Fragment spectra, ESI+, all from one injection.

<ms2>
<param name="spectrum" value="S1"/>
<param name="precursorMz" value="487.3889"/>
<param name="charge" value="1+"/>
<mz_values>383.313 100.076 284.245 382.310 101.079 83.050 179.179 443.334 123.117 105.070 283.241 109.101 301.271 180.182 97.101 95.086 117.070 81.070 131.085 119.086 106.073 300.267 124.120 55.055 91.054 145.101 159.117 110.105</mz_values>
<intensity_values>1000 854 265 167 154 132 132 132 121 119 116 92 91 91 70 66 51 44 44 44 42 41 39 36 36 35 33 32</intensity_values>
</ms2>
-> Best ion formula, uncertain: C30H51N2O3+. RT 6.0 min.
Peak formulas, by exact mass: 382.310 C26H40NO+ | 283.241 C21H31+ | 179.179 C13H23+ | 131.085 C10H11+ | 123.117 C9H15+ | 119.086 C9H11+ | 117.070 C9H9+ | 109.101 C8H13+ | 105.070 C8H9+ | 100.076 C5H10NO+ | 97.101 C7H13+ | 95.086 C7H11+ | 83.050 C5H7O+ | 81.070 C6H9+
Possible structures for C30H50N2O3 [M+H]+ (probability): 25% CC(=O)OC1C(NC(=O)C=C(C)C)CCC2(C)C3CCC4(C)C(CCC4C(C)N(C)C)C3CCC12 | 16% CC=C(C)C(=O)NC1CCC2(C)C3CCC4(C)C(CCC4C(C)N(C)C)C3CCC2C1OC(C)=O | 6% CC(=O)OC1CC2(C)C(CCC3C2CCC2(C)C3CCC2C(C)N(C)C)CC1NC(=O)C=C(C)C | 5% CC(=O)OC1CC2C3CCC4CC(NC(=O)C=C(C)C)CCC4(C)C3CCC2(C)C1C(C)N(C)C | 48% not listed

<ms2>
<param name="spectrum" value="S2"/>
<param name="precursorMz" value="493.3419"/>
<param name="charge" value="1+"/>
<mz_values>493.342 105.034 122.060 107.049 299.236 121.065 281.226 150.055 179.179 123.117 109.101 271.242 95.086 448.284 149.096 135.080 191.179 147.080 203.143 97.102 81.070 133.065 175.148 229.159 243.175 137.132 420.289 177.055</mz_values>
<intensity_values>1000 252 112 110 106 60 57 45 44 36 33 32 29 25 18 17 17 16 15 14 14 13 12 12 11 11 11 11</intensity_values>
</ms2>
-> Likely formula C31H44N2O3 ([M+H]+, ion C31H45N2O3+). RT 6.0 min.
Peak formulas, by exact mass: 493.342 precursor | 448.284 C29H38NO3+ (C2H7N lost) | 420.289 C28H38NO2+ (C3H7NO lost) | 299.236 C21H31O+ | 281.226 C21H29+ | 271.242 C20H31+ | 243.175 C17H23O+ | 229.159 C16H21O+ | 203.143 C14H19O+ | 191.179 C14H23+ | 179.179 C13H23+ | 177.055 C10H9O3+ | 175.148 C13H19+ | 150.055 C8H8NO2+ | 149.096 C10H13O+ | 147.080 C10H11O+ | 137.132 C10H17+ | 135.080 C9H11O+ | 133.065 C9H9O+ | 123.117 C9H15+ | 122.060 C7H8NO+ | 121.065 C8H9O+ | 109.101 C8H13+ | 107.049 C7H7O+ | 105.034 C7H5O+ | 97.102 C7H13+ | 95.086 C7H11+ | 81.070 C6H9+

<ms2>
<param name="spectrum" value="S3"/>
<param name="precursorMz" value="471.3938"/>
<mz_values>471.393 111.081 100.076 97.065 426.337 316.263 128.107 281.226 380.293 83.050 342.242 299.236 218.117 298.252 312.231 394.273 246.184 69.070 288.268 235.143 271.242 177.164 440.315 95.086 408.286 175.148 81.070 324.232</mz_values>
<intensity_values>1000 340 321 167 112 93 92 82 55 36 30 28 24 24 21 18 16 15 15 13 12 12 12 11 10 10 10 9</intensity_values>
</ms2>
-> Best ion formula, uncertain: C30H51N2O2+. RT 6.0 min.
Peak formulas, by exact mass: 471.393 precursor | 426.337 C28H44NO2+ (C2H7N lost) | 342.242 C22H32NO2+ | 316.263 C21H34NO+ | 299.236 C21H31O+ | 288.268 C20H34N+ | 281.226 C21H29+ | 246.184 C16H24NO+ | 218.117 C13H16NO2+ | 128.107 C7H14NO+ | 111.081 C7H11O+ | 100.076 C5H10NO+ | 97.065 C6H9O+ | 83.050 C5H7O+ | 69.070 C5H9+

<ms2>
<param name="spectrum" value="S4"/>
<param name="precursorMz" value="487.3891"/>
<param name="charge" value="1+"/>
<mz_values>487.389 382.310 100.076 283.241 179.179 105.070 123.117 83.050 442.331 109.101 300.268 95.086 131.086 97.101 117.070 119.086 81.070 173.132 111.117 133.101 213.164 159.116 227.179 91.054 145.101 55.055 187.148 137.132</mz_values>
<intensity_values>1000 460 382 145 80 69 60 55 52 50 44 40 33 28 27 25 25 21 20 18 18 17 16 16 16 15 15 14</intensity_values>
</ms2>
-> [M+H]+ of C30H50N2O3; a weak lead is CC(=O)OC1CC2(C)C(CCC3C2CCC2(C)C3CCC2C(C)N(C)C)CC1NC(=O)C=C(C)C or something close to it. RT 6.0 min.
Peak formulas, by exact mass: 487.389 precursor | 442.331 C28H44NO3+ (C2H7N lost) | 382.310 C26H40NO+ | 300.268 C21H34N+ | 283.241 C21H31+ | 179.179 C13H23+ | 173.132 C13H17+ | 131.086 C10H11+ | 123.117 C9H15+ | 119.086 C9H11+ | 117.070 C9H9+ | 111.117 C8H15+ | 109.101 C8H13+ | 105.070 C8H9+ | 100.076 C5H10NO+ | 97.101 C7H13+ | 95.086 C7H11+ | 83.050 C5H7O+ | 81.070 C6H9+

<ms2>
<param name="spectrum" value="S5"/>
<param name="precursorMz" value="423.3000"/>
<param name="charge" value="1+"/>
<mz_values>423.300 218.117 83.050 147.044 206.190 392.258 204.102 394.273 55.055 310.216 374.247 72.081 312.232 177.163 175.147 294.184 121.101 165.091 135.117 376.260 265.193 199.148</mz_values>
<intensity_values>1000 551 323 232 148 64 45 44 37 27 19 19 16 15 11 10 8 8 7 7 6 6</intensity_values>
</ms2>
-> Best ion formula, uncertain: C27H39N2O2+. RT 6.0 min.
Peak formulas, by exact mass: 423.300 precursor | 392.258 C26H34NO2+ (CH5N lost) | 310.216 C21H28NO+ | 218.117 C13H16NO2+ | 206.190 C14H24N+ | 204.102 C12H14NO2+ | 147.044 C9H7O2+ | 83.050 C5H7O+ | 55.055 C4H7+

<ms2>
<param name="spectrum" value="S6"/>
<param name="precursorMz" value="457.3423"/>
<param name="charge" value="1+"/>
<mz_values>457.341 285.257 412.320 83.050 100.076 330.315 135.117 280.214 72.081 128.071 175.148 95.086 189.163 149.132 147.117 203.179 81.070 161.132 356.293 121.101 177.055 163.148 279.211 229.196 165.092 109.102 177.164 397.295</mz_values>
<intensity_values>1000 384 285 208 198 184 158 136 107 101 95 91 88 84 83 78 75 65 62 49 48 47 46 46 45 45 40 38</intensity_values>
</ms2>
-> Likely formula C28H44N2O3 ([M+H]+, ion C28H45N2O3+). A better scan would help confirm this. RT 6.0 min.
Peak formulas, by exact mass: 457.341 precursor | 412.320 C27H42NO2+ (CH3NO lost) | 330.315 C23H40N+ | 285.257 C21H33+ | 280.214 C16H28N2O2+• | 279.211 C21H27+ | 203.179 C15H23+ | 189.163 C14H21+ | 177.164 C13H21+ | 177.055 C10H9O3+ | 175.148 C13H19+ | 165.092 C10H13O2+ | 163.148 C12H19+ | 161.132 C12H17+ | 149.132 C11H17+ | 147.117 C11H15+ | 135.117 C10H15+ | 128.071 C6H10NO2+ | 121.101 C9H13+ | 109.102 C8H13+ | 100.076 C5H10NO+ | 95.086 C7H11+ | 83.050 C5H7O+ | 81.070 C6H9+ | 72.081 C4H10N+
Possible structures for C28H44N2O3 [M+H]+ (probability): 13% CC(C)=CC(=O)NC1=CCC2(C)C(CC(O)C3C2CCC2(C)C3CCC2C(C)N(C)C)C1=O | 87% not listed

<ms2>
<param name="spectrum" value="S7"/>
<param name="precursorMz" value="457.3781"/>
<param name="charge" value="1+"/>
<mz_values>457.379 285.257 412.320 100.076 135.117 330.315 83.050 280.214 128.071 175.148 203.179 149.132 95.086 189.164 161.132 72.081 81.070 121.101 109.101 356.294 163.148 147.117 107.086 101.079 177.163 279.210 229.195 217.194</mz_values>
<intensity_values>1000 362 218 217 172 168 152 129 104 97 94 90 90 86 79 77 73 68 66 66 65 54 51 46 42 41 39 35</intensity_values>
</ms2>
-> Best ion formula, uncertain: C29H49N2O2+. RT 6.0 min.
Peak formulas, by exact mass: 457.379 precursor | 412.320 C27H42NO2+ (C2H7N lost) | 356.294 C24H38NO+ | 330.315 C23H40N+ | 285.257 C21H33+ | 280.214 C16H28N2O2+• | 229.195 C17H25+ | 217.194 C16H25+ | 203.179 C15H23+ | 189.164 C14H21+ | 177.163 C13H21+ | 175.148 C13H19+ | 163.148 C12H19+ | 161.132 C12H17+ | 149.132 C11H17+ | 147.117 C11H15+ | 135.117 C10H15+ | 128.071 C6H10NO2+ | 121.101 C9H13+ | 109.101 C8H13+ | 107.086 C8H11+ | 100.076 C5H10NO+ | 95.086 C7H11+ | 83.050 C5H7O+ | 81.070 C6H9+ | 72.081 C4H10N+

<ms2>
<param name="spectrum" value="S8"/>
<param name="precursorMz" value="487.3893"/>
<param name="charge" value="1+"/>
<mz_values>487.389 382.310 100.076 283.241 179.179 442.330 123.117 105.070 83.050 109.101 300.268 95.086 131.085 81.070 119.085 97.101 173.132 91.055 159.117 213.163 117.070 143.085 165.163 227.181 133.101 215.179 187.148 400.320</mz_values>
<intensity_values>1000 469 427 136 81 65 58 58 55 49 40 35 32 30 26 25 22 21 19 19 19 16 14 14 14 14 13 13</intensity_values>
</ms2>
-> [M+H]+ of C30H50N2O3; a weak lead is CC(=O)OC1CC2(C)C(CCC3C2CCC2(C)C3CCC2C(C)N(C)C)CC1NC(=O)C=C(C)C or something close to it. RT 6.0 min.
Peak formulas, by exact mass: 487.389 precursor | 382.310 C26H40NO+ | 300.268 C21H34N+ | 283.241 C21H31+ | 213.163 C16H21+ | 179.179 C13H23+ | 173.132 C13H17+ | 159.117 C12H15+ | 131.085 C10H11+ | 123.117 C9H15+ | 119.085 C9H11+ | 117.070 C9H9+ | 109.101 C8H13+ | 105.070 C8H9+ | 100.076 C5H10NO+ | 97.101 C7H13+ | 95.086 C7H11+ | 91.055 C7H7+ | 83.050 C5H7O+ | 81.070 C6H9+

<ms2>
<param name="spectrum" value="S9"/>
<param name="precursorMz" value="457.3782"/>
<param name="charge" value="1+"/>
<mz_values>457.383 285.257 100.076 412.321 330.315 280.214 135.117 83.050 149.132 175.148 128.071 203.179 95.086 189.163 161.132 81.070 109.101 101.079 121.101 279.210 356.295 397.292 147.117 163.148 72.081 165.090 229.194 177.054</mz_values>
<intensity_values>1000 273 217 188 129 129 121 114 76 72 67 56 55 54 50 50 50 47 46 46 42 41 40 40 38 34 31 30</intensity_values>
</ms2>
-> Mass differences fit C2H7N to 412.321. Tentative formulas, best first: C29H49N2O2+ (score 0.72, explains 83%). If right, neutral C29H48N2O2, [M+H]+. Assuming C29H49N2O2+: peaks explained: 412.321 C27H42NO2+, 356.295 C24H38NO+, 330.315 C23H40N+, 285.257 C21H33+, 203.179 C15H23+, 189.163 C14H21+, 175.148 C13H19+, 165.090 C10H13O2+, 163.148 C12H19+, 161.132 C12H17+, 149.132 C11H17+, 147.117 C11H15+, 135.117 C10H15+, 128.071 C6H10NO2+, 121.101 C9H13+, 109.101 C8H13+, 100.076 C5H10NO+, 95.086 C7H11+, 83.050 C5H7O+, 81.070 C6H9+, 72.081 C4H10N+. RT 6.0 min.

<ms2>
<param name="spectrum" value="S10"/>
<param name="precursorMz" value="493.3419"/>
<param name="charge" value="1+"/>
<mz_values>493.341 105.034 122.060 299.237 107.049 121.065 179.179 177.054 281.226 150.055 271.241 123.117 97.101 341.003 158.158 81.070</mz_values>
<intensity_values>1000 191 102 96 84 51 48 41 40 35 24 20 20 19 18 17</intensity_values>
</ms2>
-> Likely formula C31H44N2O3 ([M+H]+, ion C31H45N2O3+). RT 6.0 min.
Peak formulas, by exact mass: 493.341 precursor | 299.237 C21H31O+ | 281.226 C21H29+ | 271.241 C20H31+ | 179.179 C13H23+ | 177.054 C10H9O3+ | 150.055 C8H8NO2+ | 123.117 C9H15+ | 122.060 C7H8NO+ | 121.065 C8H9O+ | 107.049 C7H7O+ | 105.034 C7H5O+ | 97.101 C7H13+ | 81.070 C6H9+

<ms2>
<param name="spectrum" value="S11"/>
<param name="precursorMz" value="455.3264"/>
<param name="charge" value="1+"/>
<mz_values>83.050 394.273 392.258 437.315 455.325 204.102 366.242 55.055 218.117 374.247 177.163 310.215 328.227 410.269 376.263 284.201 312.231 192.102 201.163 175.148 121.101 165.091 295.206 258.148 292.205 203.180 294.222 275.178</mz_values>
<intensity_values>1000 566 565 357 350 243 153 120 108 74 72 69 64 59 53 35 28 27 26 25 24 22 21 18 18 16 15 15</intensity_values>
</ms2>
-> Likely formula C28H42N2O3 ([M+H]+, ion C28H43N2O3+). RT 6.0 min.
Peak formulas, by exact mass: 455.325 precursor | 437.315 C28H41N2O2+ (H2O lost) | 410.269 C26H36NO3+ (C2H7N lost) | 394.273 C26H36NO2+ (C2H7NO lost) | 392.258 C26H34NO2+ (C2H9NO lost) | 376.263 C26H34NO+ (C2H9NO2 lost) | 374.247 C26H32NO+ (C2H11NO2 lost) | 366.242 C24H32NO2+ (C4H11NO lost) | 328.227 C21H30NO2+ | 218.117 C13H16NO2+ | 204.102 C12H14NO2+ | 177.163 C13H21+ | 83.050 C5H7O+ | 55.055 C4H7+

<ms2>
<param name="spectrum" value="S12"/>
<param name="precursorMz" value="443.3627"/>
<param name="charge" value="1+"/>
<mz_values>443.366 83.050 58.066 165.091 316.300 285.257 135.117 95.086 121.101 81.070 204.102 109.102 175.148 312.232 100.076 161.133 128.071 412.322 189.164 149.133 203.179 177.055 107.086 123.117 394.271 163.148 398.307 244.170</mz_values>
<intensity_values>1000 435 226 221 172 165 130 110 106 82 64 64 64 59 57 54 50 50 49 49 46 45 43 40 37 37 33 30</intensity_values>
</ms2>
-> Small ions: 163.148 C12H19+, 161.133 C12H17+, 149.133 C11H17+, 135.117 C10H15+, 128.071 C6H10NO2+, 123.117 C9H15+, 121.101 C9H13+, 107.086 C8H11+. RT 6.0 min.

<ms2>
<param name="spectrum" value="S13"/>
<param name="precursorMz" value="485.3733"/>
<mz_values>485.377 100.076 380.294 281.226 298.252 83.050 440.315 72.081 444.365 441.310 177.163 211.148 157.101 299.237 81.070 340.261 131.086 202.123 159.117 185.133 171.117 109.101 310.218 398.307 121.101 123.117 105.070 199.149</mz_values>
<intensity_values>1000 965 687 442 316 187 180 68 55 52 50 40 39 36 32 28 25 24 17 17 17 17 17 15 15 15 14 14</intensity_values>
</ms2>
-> Tentative formulas, best first: C30H49N2O3+ (score 0.79, explains 90%). If right, neutral C30H48N2O3, [M+H]+. Assuming C30H49N2O3+: fragments: 441.310 C27H41N2O3+, 440.315 C28H42NO3+, 380.294 C26H38NO+, 298.252 C21H32N+, 281.226 C21H29+, 211.148 C16H19+, 177.163 C13H21+, 100.076 C5H10NO+, 83.050 C5H7O+, 72.081 C4H10N+. RT 6.0 min.

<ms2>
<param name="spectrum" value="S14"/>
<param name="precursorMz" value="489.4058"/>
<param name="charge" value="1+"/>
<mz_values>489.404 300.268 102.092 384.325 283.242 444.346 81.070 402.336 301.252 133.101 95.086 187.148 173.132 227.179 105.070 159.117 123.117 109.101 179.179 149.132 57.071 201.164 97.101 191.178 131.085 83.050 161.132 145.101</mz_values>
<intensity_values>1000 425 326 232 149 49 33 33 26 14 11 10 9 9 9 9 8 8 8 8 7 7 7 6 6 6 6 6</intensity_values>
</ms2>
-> Best ion formula, uncertain: C30H53N2O3+. RT 6.0 min.
Peak formulas, by exact mass: 489.404 precursor | 444.346 C28H46NO3+ (C2H7N lost) | 402.336 C26H44NO2+ (C4H9NO lost) | 384.325 C26H42NO+ | 301.252 C21H33O+ | 300.268 C21H34N+ | 283.242 C21H31+ | 102.092 C5H12NO+ | 81.070 C6H9+

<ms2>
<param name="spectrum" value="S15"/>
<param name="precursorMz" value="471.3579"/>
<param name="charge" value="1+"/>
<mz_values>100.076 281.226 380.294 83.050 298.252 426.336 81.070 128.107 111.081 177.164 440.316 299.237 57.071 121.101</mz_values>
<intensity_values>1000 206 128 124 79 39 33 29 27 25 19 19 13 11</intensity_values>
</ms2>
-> Likely formula C29H46N2O3 ([M+H]+, ion C29H47N2O3+). RT 6.0 min.
Peak formulas, by exact mass: 380.294 C26H38NO+ (C3H9NO2 lost) | 298.252 C21H32N+ | 281.226 C21H29+ | 100.076 C5H10NO+ | 83.050 C5H7O+

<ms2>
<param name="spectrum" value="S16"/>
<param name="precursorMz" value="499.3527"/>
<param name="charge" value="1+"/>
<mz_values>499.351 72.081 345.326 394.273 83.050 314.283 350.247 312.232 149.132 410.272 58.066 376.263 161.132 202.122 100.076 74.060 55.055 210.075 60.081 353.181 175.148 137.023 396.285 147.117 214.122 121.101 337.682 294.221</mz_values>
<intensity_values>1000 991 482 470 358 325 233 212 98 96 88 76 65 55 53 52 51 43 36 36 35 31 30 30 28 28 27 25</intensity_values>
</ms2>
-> Best ion formula, uncertain: C30H47N2O4+. RT 6.0 min.
Peak formulas, by exact mass: 499.351 precursor | 394.273 C26H36NO2+ | 350.247 C24H32NO+ | 345.326 C23H41N2+ | 314.283 C22H36N+ | 312.232 C21H30NO+ | 210.075 C10H12NO4+ | 202.122 C13H16NO+ | 161.132 C12H17+ | 149.132 C11H17+ | 100.076 C5H10NO+ | 83.050 C5H7O+ | 74.060 C3H8NO+ | 72.081 C4H10N+ | 58.066 C3H8N+ | 55.055 C4H7+

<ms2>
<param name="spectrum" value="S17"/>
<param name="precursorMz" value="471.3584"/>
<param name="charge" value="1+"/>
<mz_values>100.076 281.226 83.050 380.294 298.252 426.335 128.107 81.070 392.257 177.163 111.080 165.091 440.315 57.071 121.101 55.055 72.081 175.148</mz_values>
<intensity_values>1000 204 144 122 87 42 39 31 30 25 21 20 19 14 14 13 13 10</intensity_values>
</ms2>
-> Likely formula C29H46N2O3 ([M+H]+, ion C29H47N2O3+). RT 6.0 min.
Peak formulas, by exact mass: 380.294 C26H38NO+ (C3H9NO2 lost) | 298.252 C21H32N+ | 281.226 C21H29+ | 100.076 C5H10NO+ | 83.050 C5H7O+

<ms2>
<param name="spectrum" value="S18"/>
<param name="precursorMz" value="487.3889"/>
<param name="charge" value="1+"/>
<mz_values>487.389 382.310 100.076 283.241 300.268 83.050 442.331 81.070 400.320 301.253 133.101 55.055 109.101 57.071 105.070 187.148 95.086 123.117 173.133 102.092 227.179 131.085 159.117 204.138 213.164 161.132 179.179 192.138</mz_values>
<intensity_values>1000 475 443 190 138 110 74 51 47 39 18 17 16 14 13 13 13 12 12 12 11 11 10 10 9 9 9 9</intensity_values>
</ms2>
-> [M+H]+ of C30H50N2O3; a weak lead is CC(=O)OC1CC2(C)C(CCC3C2CCC2(C)C3CCC2C(C)N(C)C)CC1NC(=O)C=C(C)C or something close to it. RT 6.0 min.
Peak formulas, by exact mass: 487.389 precursor | 442.331 C28H44NO3+ (C2H7N lost) | 400.320 C26H42NO2+ (C4H9NO lost) | 382.310 C26H40NO+ | 301.253 C21H33O+ | 300.268 C21H34N+ | 283.241 C21H31+ | 100.076 C5H10NO+ | 83.050 C5H7O+ | 81.070 C6H9+

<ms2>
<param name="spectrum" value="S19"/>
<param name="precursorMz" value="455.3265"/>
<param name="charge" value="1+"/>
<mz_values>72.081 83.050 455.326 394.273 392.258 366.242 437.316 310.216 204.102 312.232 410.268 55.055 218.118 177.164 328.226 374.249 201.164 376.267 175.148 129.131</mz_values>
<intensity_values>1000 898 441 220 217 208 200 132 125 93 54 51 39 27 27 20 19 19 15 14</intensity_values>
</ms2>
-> Likely formula C28H42N2O3 ([M+H]+, ion C28H43N2O3+). RT 6.1 min.
Peak formulas, by exact mass: 455.326 precursor | 437.316 C28H41N2O2+ (H2O lost) | 410.268 C26H36NO3+ (C2H7N lost) | 394.273 C26H36NO2+ (C2H7NO lost) | 392.258 C26H34NO2+ (C2H9NO lost) | 366.242 C24H32NO2+ (C4H11NO lost) | 312.232 C21H30NO+ | 310.216 C21H28NO+ | 204.102 C12H14NO2+ | 83.050 C5H7O+ | 72.081 C4H10N+ | 55.055 C4H7+

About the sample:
Source: Sarcococca ruscifolia
Instrument: Orbitrap Fusion
Material: stem
Setting: botanical garden, adult live plants
Dataset: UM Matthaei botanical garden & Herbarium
Tags: Plant peptides
Repository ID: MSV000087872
